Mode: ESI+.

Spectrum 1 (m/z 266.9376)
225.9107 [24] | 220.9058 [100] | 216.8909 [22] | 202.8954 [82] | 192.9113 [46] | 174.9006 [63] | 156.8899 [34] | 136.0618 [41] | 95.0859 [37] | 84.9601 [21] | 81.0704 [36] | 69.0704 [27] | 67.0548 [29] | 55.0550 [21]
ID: Reads as inorganic or metal-containing ion. RT = 6.2 min

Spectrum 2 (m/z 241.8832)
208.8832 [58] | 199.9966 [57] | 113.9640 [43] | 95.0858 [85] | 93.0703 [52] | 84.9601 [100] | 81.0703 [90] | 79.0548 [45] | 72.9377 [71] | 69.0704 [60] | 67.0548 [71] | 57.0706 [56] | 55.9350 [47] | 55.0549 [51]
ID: Reads as inorganic or metal-containing ion. A better scan would help confirm this. RT = 6.2 min

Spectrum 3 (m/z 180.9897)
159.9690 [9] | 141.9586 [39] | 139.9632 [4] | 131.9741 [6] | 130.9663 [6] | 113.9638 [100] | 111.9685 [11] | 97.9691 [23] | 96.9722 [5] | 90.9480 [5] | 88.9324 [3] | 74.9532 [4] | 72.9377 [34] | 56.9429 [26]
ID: Reads as inorganic or metal-containing ion. RT = 6.2 min

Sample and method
Species: Mus musculus
Acquired on: Q Exactive
Latitude and longitude as deposited: 35.19 N, 97.44 W
Treatment: carnitine
Method: C8 column, positive mode, Q Exactive
Material: heart slices
Extract: methanol-water (1:1)
Dataset: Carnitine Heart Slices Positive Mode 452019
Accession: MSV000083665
